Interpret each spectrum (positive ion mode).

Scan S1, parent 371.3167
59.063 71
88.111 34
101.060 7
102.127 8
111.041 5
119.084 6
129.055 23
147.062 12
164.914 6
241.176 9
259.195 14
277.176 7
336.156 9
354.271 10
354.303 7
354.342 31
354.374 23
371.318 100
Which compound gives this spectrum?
Ion formula probably C22H43O4+. This spectrum alone may not be enough to confirm it. Retention 17.9 min.

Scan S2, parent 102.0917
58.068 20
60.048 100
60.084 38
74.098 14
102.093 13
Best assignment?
Ion formula probably C5H12NO+. Much of the strong signal is not assigned to this ion. Retention 17.9 min.

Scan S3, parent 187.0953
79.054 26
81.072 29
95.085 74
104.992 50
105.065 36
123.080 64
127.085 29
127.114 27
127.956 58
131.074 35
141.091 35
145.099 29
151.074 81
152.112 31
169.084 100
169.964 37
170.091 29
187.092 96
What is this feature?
The ion is C9H15O4+. A better scan would help confirm this. Retention 17.9 min.

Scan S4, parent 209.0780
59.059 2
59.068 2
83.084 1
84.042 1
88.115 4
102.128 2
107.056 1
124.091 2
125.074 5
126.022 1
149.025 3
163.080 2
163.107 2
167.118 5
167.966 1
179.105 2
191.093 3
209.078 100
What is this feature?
No formula scored well. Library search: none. Retention 17.9 min.

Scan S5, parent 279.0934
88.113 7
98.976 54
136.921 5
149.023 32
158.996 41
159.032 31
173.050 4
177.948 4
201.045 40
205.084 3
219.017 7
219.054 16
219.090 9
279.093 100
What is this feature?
The ion is C18H16OP+. Much of the strong signal is not assigned to this ion. Retention 17.9 min.

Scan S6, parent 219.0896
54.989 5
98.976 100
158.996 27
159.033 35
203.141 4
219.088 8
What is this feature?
Reads as metal adduct ion. Retention 18.0 min.

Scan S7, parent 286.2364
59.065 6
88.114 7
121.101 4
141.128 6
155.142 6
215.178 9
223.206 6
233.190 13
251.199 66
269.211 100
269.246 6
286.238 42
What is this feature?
Ion formula probably C16H32NO3+. Retention 18.0 min.
Peak formulas, by exact mass: 121.101 C9H13+; 141.128 C9H17O+; 155.142 C10H19O+; 215.178 C16H23+; 223.206 C15H27O+; 233.190 C16H25O+; 251.199 C16H27O2+; 269.211 C16H29O3+; 286.238 precursor

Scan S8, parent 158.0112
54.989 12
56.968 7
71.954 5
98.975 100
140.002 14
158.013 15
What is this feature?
Reads as inorganic or metal-containing ion. Retention 18.0 min.

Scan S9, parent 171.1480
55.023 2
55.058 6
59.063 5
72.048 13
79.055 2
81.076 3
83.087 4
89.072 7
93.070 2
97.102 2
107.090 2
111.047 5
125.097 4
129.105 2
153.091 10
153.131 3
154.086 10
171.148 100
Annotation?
Ion formula probably C9H19N2O+. A better scan would help confirm this. Retention 18.0 min.

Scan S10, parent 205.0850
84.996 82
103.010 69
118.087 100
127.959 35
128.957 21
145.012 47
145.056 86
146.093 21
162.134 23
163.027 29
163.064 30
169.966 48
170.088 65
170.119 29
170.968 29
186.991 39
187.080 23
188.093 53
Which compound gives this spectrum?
Ion formula probably C12H13O3+. This spectrum alone may not be enough to confirm it. Much of the strong signal is not assigned to this ion. Retention 18.0 min.

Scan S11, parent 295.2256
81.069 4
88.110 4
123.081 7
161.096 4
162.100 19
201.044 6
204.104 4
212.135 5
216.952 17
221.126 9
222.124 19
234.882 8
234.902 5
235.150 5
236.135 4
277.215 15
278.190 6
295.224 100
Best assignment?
Mass differences fit H2O to 277.215. No formula scored well. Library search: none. Retention 18.0 min.

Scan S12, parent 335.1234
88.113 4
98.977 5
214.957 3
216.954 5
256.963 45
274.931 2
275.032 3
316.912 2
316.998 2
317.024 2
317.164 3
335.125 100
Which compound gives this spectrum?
Ion formula probably C19H20NaO4+. Another ion of the same compound would help confirm this. Retention 18.0 min.

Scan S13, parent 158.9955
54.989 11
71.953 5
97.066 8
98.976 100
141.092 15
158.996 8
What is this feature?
Reads as inorganic or metal-containing ion. Retention 18.1 min.

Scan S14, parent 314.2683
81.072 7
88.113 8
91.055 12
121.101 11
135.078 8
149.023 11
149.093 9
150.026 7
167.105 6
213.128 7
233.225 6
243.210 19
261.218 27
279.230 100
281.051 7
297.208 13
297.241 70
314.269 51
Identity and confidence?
Ion formula probably C18H36NO3+. Another ion of the same compound would help confirm this. Retention 18.1 min.
Peak formulas, by exact mass: 91.055 C7H7+; 121.101 C9H13+; 233.225 C17H29+; 243.210 C18H27+; 279.230 C18H31O2+; 297.241 C18H33O3+; 314.269 precursor

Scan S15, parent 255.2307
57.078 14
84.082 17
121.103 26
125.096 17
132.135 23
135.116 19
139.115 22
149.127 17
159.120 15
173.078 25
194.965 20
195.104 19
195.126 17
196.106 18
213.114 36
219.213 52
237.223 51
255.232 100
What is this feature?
No formula scored well. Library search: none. Retention 18.1 min.

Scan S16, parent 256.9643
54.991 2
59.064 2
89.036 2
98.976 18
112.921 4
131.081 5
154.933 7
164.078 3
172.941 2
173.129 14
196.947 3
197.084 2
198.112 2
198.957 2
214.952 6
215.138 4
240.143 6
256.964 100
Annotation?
Reads as inorganic or metal-containing ion. Retention 18.1 min.

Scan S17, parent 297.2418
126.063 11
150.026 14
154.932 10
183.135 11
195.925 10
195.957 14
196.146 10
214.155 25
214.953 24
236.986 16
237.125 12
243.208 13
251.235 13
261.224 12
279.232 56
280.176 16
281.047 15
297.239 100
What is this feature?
Mass differences fit H2O to 279.232. No formula scored well. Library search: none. Retention 18.1 min.

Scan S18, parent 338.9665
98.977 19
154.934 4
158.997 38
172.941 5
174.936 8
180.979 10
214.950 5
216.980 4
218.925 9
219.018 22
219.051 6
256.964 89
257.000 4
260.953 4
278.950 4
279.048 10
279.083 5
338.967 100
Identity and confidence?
Reads as inorganic or metal-containing ion. A better scan would help confirm this. Retention 18.1 min.

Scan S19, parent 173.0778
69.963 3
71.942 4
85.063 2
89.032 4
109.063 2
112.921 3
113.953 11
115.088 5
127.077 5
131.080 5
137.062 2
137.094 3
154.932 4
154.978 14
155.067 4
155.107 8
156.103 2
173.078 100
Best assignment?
Mass differences fit H2O to 155.067, CH2O2 + H2O to 109.063. No formula scored well. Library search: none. Retention 18.1 min.

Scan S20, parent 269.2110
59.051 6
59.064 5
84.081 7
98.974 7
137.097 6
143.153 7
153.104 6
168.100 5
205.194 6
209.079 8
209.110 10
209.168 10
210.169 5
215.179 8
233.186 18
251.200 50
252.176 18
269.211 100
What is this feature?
Mass differences fit H2O to 251.200, 3 H2O to 215.179. By mass alone: 137.097 C9H13O+. No formula scored well. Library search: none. Retention 18.1 min.

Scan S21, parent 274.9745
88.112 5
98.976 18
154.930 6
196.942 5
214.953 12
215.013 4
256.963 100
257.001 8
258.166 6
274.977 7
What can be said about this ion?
Reads as inorganic or metal-containing ion. Retention 18.1 min.

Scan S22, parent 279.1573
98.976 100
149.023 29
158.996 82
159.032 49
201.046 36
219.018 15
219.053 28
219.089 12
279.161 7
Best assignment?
Likely calcium adduct ion: CaC10H27N2O4+. Retention 18.2 min.

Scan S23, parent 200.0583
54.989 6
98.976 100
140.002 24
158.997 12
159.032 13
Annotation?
Likely calcium adduct ion: CaC7H14NO3+. Retention 18.2 min.

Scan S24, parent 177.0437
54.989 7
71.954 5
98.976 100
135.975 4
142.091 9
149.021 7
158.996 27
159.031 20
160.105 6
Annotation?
Reads as metal adduct ion. Retention 18.3 min.

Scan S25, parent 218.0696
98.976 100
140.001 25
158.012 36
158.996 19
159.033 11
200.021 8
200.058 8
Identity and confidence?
Likely calcium adduct ion: CaC7H16NO4+. Retention 18.3 min.

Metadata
Run type: pooled QC
Data set: Metabolomics Workbench ST000819 - GNPS - Looking for changes in lipid levels with knock out of ACADM (shACADM) (part II)
Keywords: Metabolomics Workbench, ST000819, MS analysis
Accession: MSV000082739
